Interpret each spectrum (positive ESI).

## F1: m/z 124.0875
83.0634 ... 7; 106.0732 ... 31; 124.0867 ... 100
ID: The ion is C6H10N3+. A better scan would help confirm this. Eluted at 355 s.

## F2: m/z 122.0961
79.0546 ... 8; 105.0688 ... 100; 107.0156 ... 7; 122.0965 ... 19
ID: The ion is C8H12N+. Likely class: Benzene and substituted derivatives. A better scan would help confirm this. Eluted at 353 s.
Peak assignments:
79.0546 C6H7+ loss of C2H5N
105.0688 C8H9+ loss of NH3
122.0965 precursor

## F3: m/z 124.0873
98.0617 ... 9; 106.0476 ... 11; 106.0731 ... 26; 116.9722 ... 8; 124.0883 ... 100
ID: The ion is C6H10N3+. A better scan would help confirm this. Eluted at 359 s.

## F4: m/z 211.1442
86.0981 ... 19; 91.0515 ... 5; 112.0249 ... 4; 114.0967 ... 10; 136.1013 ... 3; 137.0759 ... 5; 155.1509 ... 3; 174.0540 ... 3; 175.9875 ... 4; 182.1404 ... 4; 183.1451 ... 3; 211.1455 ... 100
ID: Tentative composition C11H19N2O2+. Eluted at 312 s.

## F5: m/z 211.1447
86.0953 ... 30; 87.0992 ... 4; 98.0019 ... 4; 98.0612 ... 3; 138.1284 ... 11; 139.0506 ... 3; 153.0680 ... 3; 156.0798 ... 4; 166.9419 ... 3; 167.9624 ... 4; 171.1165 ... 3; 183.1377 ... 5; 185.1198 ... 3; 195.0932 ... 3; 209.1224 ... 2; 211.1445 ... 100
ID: Likely formula C11H18N2O2 ([M+H]+, ion C11H19N2O2+). Eluted at 329 s.
Peak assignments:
86.0953 C5H12N+
98.0612 C5H8NO+
138.1284 C9H16N+ loss of C2H3NO2
139.0506 C6H7N2O2+ loss of C5H12
211.1445 precursor

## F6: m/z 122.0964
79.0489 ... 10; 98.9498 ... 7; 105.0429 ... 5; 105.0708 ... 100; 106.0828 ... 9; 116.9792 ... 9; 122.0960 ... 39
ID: The ion is C8H12N+. A better scan would help confirm this. Eluted at 351 s.
Peak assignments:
105.0708 C8H9+ loss of NH3
122.0960 precursor

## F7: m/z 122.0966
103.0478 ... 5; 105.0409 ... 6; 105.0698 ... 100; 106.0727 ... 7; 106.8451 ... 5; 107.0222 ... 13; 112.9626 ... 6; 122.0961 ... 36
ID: The ion is C8H12N+. Likely class: Benzene and substituted derivatives. A better scan would help confirm this. Eluted at 356 s.
Peak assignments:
105.0698 C8H9+ loss of NH3
122.0961 precursor

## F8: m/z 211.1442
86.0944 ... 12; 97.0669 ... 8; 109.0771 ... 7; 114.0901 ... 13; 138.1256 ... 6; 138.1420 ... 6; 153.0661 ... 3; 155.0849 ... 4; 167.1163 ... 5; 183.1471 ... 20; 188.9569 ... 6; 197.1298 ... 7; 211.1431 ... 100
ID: The ion is C11H19N2O2+. Eluted at 348 s.

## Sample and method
Study organism: Escherichia coli
Instrument: maXis 4G
Study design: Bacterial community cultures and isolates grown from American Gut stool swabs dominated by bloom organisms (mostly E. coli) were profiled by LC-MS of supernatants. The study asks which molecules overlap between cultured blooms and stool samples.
Medium: tryptic soy broth
Extract: solid-phase extraction, methanol eluate
Material: culture supernatant
Study: AMG Bloom Attack
Accession: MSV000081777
